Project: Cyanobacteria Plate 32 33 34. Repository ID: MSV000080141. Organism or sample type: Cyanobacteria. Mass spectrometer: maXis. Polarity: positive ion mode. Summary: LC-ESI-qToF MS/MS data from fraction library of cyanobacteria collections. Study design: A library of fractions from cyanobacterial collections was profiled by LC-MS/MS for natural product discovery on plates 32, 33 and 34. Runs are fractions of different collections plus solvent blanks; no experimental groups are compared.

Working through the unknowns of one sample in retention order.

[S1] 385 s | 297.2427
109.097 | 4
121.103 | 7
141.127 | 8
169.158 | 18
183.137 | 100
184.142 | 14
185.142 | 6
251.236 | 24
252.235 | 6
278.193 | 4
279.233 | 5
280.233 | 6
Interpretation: Neutral losses: CH2O2 to 251.236. C18H33O3+; most likely C18H32O3 as [M+H]+. No structure assigned.

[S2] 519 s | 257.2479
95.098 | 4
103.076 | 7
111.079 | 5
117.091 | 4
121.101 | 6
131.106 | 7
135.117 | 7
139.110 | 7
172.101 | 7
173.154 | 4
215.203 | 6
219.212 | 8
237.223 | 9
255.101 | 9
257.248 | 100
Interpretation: Ion formula C16H33O2+; adduct and structure open.

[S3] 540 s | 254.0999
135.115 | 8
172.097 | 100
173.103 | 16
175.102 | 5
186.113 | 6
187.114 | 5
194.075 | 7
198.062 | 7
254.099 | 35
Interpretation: C10H17NNaO5+; most likely C10H17NO5 as [M+Na]+. No structure assigned. Likely class: Carboxylic acids and derivatives.
Structure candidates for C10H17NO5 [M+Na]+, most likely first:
  2-[acetyl(2-acetyloxyethyl)amino]ethyl acetate, CC(=O)OCCN(CCOC(C)=O)C(C)=O, p=42%
  (2-acetamido-3-acetyloxybutyl) acetate, CC(=O)NC(COC(C)=O)C(C)OC(C)=O, p=4%
  CC(=O)OCC(COC(C)=O)N(C)C(C)=O (in silico), p=3%
  none of these, p=51%

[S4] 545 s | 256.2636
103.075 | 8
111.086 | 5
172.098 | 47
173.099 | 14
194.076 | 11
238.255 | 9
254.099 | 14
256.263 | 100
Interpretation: Ion formula probably C16H34NO+.

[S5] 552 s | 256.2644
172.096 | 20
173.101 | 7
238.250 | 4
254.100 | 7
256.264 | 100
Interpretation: Ion formula probably C16H34NO+.

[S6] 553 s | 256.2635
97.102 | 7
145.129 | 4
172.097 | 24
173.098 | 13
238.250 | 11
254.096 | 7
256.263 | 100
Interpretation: Ion formula probably C16H34NO+.

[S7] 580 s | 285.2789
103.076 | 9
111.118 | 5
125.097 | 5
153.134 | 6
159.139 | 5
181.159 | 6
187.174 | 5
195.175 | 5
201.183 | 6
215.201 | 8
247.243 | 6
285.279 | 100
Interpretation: Ion formula C18H37O2+; adduct and structure open. A better scan would help confirm this.

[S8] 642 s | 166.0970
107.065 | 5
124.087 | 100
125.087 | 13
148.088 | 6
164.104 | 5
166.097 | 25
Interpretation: Neutral losses: C2H2O to 124.087. C8H12N3O+; most likely C8H11N3O as [M+H]+. No structure assigned. A better scan would help confirm this.

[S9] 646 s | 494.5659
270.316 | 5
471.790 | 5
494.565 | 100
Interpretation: Ion formula probably C34H72N+. A better scan would help confirm this.

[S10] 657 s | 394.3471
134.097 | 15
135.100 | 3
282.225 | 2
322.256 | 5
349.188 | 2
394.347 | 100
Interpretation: [M+H]+ of C28H43N; best candidate, uncertain: DODPA, CC(C)(C)CC(C)(C)c1ccc(Nc2ccc(C(C)(C)CC(C)(C)C)cc2)cc1. Likely class: Benzene and substituted derivatives.
Structure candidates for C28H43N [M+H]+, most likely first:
  DODPA, CC(C)(C)CC(C)(C)c1ccc(Nc2ccc(C(C)(C)CC(C)(C)C)cc2)cc1, p=67%
  CCC(C)CC(C)(C)c1ccc(Nc2ccc(C(C)(C)CC(C)(C)C)cc2)cc1, p=15%
  CC(C)CCC(C)(C)c1ccc(Nc2ccc(C(C)(C)CC(C)(C)C)cc2)cc1, p=4%
  none of these, p=14%

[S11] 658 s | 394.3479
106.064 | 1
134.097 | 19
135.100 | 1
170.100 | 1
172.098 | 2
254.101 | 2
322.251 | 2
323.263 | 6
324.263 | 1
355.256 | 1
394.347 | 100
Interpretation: C28H44N+; most likely C28H43N as [M+H]+. No structure assigned. Likely class: Benzene and substituted derivatives. A better scan would help confirm this.
Structure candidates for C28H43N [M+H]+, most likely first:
  DODPA, CC(C)(C)CC(C)(C)c1ccc(Nc2ccc(C(C)(C)CC(C)(C)C)cc2)cc1, p=30%
  CCCCCC(C)(C)c1ccc(Nc2ccc(C(C)(C)CCCCC)cc2)cc1, p=11%
  CCC(C)(C)C(C)(C)c1ccc(Nc2ccc(C(C)(C)C(C)(C)CC)cc2)cc1, p=4%
  none of these, p=55%

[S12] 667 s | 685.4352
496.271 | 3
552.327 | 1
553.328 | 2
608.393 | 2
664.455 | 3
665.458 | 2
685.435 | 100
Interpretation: Ion formula probably C42H63NaO4P+. This ion alone may not settle the call.

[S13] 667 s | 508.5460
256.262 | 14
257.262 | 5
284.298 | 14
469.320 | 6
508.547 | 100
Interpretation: C34H70NO+; most likely C34H69NO as [M+H]+. No structure assigned.

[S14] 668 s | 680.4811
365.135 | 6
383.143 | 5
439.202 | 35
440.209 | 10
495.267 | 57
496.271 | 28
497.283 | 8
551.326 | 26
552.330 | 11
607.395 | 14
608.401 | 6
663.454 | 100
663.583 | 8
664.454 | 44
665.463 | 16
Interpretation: Neutral losses: NH3 to 663.454. [M+NH4]+ of C42H63O4P, probably Tris(2,4-di-tert-butylphenyl)phosphate, CC(C)(C)c1ccc(OP(=O)(Oc2ccc(C(C)(C)C)cc2C(C)(C)C)Oc2ccc(C(C)(C)C)cc2C(C)(C)C)c(C(C)(C)C)c1. Likely class: Organic phosphoric acids and derivatives.
Structure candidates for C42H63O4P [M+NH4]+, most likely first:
  Tris(2,4-di-tert-butylphenyl)phosphate, CC(C)(C)c1ccc(OP(=O)(Oc2ccc(C(C)(C)C)cc2C(C)(C)C)Oc2ccc(C(C)(C)C)cc2C(C)(C)C)c(C(C)(C)C)c1, p=78%
  none of these, p=22%

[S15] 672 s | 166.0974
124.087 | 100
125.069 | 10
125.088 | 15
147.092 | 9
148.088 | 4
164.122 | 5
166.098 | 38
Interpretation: Neutral losses: C2H2O to 124.087. C8H12N3O+; most likely C8H11N3O as [M+H]+. No structure assigned. A better scan would help confirm this.
Structure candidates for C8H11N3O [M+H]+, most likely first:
  N-(2,5-dimethylpyrimidin-4-yl)acetamide, CC(=O)Nc1nc(C)ncc1C (in silico), p=6%
  CC(=O)Nc1cnc(C)nc1C (in silico), p=3%
  CC(=O)Nc1nc(C)cnc1C (in silico), p=3%
  none of these, p=88%
